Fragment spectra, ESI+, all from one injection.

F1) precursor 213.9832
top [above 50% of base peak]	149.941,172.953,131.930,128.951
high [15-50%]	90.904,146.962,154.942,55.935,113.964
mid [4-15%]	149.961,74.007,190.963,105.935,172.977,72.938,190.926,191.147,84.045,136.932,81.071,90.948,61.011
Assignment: Reads as inorganic or metal-containing ion. Retention time: 42 s.

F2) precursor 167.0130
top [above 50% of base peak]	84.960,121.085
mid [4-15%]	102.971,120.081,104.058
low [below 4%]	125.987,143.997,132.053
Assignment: Reads as inorganic or metal-containing ion. A better scan would help confirm this. Retention time: 42 s.

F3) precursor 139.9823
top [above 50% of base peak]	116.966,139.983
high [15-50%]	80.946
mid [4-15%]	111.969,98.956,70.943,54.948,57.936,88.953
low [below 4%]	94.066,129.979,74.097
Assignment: Reads as inorganic or metal-containing ion. Retention time: 43 s.

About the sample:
Organism: Mus musculus
Instrument: Q Exactive Plus
Run details: material: lung tissue; treatment: uninfected control; health: healthy; method: C8 reverse phase, positive polarity, ddMS2, Q Exactive Plus; extract: methanol-water then dichloromethane-methanol; latitude and longitude as deposited: 35.19 N, 97.44 W
Study: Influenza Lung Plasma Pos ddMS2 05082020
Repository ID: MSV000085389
